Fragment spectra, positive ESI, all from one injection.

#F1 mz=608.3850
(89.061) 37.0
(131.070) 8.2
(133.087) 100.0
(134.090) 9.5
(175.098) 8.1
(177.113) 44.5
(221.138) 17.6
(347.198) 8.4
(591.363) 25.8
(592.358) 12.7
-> Likely HO-PEG13-OH, OCCOCCOCCOCCOCCOCCOCCOCCOCCOCCOCCOCCOCCO (C26H54O14, [M+NH4]+). RT = 205 s.
Peaks:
- m/z 592.358 C25H54NO14+ (loss of CH4)
- m/z 591.363 C26H55O14+ (loss of NH3)
- m/z 221.138 C10H21O5+
- m/z 177.113 C8H17O4+
- m/z 175.098 C8H15O4+
- m/z 133.087 C6H13O3+
- m/z 131.070 C6H11O3+
- m/z 89.061 C4H9O2+
Ranked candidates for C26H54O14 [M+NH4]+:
- HO-PEG13-OH, OCCOCCOCCOCCOCCOCCOCCOCCOCCOCCOCCOCCOCCO 75%
- none of these 25%

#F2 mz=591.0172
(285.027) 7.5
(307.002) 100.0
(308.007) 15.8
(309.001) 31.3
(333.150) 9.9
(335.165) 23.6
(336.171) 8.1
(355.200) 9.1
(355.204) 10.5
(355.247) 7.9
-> The ion is C20H18Cl2N8NaO4S2+. A better scan would help confirm this. RT = 201 s

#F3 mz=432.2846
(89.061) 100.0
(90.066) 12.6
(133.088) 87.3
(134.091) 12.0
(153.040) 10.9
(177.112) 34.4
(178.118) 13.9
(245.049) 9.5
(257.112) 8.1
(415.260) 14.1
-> Tentative composition C24H38N3O4+. RT = 181 s.
Peaks:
- m/z 415.260 C24H35N2O4+ (loss of NH3)

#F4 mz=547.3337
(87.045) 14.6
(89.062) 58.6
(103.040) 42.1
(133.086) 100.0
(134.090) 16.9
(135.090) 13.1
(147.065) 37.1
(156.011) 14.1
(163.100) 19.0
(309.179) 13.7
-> Likely dodecaethylene glycol, OCCOCCOCCOCCOCCOCCOCCOCCOCCOCCOCCOCCO (C24H50O13, [M+H]+). A better scan would help confirm this. RT = 200 s.
Peaks:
- m/z 147.065 C6H11O4+
- m/z 133.086 C6H13O3+
- m/z 103.040 C4H7O3+
- m/z 87.045 C4H7O2+
Ranked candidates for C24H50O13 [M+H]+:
- dodecaethylene glycol, OCCOCCOCCOCCOCCOCCOCCOCCOCCOCCOCCOCCO 77%
- OCCOCCOCCOCCOCCOCCCCOCCOCCOCCOCCOCCOO 5%
- COC(COCCOCCOCCOCCOCCOCCOCCOCCOCCOCCO)OC 3%
- none of these 15%

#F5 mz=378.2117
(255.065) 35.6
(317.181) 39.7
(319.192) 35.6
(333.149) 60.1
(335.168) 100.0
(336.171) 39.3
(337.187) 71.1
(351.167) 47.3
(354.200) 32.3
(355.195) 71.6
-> Tentative composition C18H28N5O4+. Another ion of the same compound would help confirm this. RT = 149 s

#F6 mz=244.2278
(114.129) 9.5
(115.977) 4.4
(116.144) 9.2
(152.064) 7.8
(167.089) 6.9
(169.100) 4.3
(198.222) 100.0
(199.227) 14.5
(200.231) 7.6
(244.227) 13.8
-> Ion C14H30NO2+, likely [M+H]+ of C14H29NO2; structure open. Likely class: Carboxylic acids and derivatives. RT = 242 s.
Peaks:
- m/z 244.227 C14H30NO2+ (precursor)
- m/z 198.222 C13H28N+ (loss of CH2O2)
- m/z 116.144 C7H18N+
- m/z 114.129 C7H16N+

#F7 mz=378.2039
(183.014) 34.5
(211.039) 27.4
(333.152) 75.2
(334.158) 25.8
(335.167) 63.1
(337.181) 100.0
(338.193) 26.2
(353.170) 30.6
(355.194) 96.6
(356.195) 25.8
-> Tentative composition C19H28N3O5+. A better scan would help confirm this. Some main peaks are unassigned, so the spectrum may be mixed. RT = 118 s

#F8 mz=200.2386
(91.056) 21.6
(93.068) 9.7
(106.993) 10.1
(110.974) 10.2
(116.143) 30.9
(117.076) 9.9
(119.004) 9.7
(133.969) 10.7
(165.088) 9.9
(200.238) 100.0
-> Fragments with one fitting formula: 116.143 C7H18N+. RT = 248 s

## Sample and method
Acquired on: maXis
Run type: blank
Title: Cave Bacteria Metabolic Profiling
